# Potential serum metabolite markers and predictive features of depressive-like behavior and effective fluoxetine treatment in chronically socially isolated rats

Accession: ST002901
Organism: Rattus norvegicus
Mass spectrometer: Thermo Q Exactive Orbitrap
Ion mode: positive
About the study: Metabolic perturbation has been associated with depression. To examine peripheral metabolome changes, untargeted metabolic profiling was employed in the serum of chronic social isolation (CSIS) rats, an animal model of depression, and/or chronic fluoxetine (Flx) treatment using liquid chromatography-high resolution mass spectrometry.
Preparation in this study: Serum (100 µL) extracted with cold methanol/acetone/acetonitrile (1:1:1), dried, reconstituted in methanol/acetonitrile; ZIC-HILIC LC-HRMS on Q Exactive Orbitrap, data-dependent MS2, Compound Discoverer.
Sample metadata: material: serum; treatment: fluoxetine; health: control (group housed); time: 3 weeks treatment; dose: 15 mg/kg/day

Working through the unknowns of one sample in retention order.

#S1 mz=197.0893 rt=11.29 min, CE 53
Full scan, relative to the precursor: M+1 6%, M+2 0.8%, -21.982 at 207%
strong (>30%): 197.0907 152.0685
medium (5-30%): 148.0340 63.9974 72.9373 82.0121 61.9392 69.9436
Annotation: Tentative composition C7H14N2NaO3+. A better scan would help confirm this.
Peak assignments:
- m/z 197.0907 C7H14N2NaO3+ (precursor)
- m/z 152.0685 C6H11NNaO2+
Ranked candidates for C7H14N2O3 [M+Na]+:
- N-Alpha-Acetyl-Ornithine, CC(=O)NC(CCCN)C(=O)O (8%)
- N-epsilon-Formyl-L-lysine, NC(CCCCNC=O)C(=O)O (3%)
- other (89%)

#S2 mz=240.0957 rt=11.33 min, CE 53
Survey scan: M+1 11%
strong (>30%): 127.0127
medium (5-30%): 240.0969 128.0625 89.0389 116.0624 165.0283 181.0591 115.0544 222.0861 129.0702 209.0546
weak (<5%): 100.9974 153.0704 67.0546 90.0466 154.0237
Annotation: Ion formula C13H17ClNO+; adduct and structure open. The selected precursor is its M+2 isotope peak.

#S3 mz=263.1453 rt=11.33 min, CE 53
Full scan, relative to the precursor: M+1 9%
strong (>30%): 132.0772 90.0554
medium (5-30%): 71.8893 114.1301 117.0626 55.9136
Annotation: The ion at 132.0772 would be the monomer if this is a proton-bound dimer.

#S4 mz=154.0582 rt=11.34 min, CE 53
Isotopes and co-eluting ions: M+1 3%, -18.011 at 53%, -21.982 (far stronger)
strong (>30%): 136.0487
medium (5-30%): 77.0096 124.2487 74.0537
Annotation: Ion formula C4H9N3NaO2+; adduct and structure open.
Peak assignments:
- m/z 136.0487 C4H7N3NaO+
Ranked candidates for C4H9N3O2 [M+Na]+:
- Creatine, CN(CC(=O)O)C(=N)N (34%)
- other (66%)

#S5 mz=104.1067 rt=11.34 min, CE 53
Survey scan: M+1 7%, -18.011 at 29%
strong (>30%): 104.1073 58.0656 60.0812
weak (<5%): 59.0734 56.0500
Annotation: Tentatively Choline, C[N+](C)(C)CCO or a related isomer (C5H14NO, [M]+).
Peak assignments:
- m/z 104.1073 C5H14NO+ (precursor)
- m/z 60.0812 C3H10N+
- m/z 58.0656 C3H8N+
- m/z 56.0500 C3H6N+
Ranked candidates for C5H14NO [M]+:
- Choline, C[N+](C)(C)CCO (46%)
- other (54%)

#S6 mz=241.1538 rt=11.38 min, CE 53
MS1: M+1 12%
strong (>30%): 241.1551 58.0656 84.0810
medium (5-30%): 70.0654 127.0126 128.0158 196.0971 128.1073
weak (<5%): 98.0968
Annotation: Ion formula C12H21N2O3+; adduct and structure open. A better scan would help confirm this.
Peak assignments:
- m/z 241.1551 C12H21N2O3+ (precursor)
- m/z 196.0971 C10H14NO3+
- m/z 128.1073 C7H14NO+
- m/z 84.0810 C5H10N+
- m/z 70.0654 C4H8N+
- m/z 58.0656 C3H8N+
Ranked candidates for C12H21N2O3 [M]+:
- N,N-dimethyl-prolyl-proline, C[N+]1(C)CCCC1C(=O)N1CCCC1C(=O)O (29%)
- other (71%)

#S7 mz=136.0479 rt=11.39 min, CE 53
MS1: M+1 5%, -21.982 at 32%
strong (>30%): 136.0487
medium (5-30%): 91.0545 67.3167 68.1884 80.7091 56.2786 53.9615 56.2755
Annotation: Tentative composition C4H7N3NaO+. Another ion of the same compound would help confirm this. Much of the strong signal is not assigned to this ion.

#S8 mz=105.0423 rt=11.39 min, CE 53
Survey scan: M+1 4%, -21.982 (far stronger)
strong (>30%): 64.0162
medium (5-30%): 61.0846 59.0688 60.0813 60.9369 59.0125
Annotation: Tentative composition C4H6N2Na+. A better scan would help confirm this.
Peak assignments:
- m/z 64.0162 C2H3NNa+

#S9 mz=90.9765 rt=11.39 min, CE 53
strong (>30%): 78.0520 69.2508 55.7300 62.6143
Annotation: Likely inorganic or metal-containing ion. A better scan would help confirm this. The spectrum may be mixed.

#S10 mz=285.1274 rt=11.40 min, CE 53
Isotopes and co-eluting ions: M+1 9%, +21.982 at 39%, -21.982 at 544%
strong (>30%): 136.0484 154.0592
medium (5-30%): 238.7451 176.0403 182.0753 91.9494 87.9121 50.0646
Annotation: Tentatively Creatine, CN(CC(=O)O)C(=N)N (C4H9N3O2, [2M+Na]+). Another ion of the same compound would help confirm this.
Peak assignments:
- m/z 154.0592 C4H9N3NaO2+
- m/z 136.0484 C4H7N3NaO+

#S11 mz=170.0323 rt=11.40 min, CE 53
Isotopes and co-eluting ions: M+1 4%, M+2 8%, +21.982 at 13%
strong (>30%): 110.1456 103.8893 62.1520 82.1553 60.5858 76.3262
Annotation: Ion formula C4H9KN3O2+; adduct and structure open. Another ion of the same compound would help confirm this. Much of the strong signal is not assigned to this ion.

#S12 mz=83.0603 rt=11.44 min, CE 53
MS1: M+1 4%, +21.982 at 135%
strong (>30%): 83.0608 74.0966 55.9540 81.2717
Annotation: Tentative composition C4H7N2+. A better scan would help confirm this. Much of the strong signal is not assigned to this ion.

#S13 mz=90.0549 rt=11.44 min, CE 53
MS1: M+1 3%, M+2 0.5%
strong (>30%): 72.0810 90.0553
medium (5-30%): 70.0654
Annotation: Ion formula C3H8NO2+; adduct and structure open.

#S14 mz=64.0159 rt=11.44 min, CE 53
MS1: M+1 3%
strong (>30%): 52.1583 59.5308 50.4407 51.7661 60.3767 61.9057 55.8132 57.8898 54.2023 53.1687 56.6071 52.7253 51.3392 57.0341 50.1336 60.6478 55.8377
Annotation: Tentative composition C2H3NNa+. May be an in-source fragment. Much of the strong signal is not assigned to this ion.

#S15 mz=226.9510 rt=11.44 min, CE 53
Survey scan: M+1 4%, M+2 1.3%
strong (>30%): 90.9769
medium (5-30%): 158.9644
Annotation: Likely salt cluster ion: C3HO4F3Na3+.
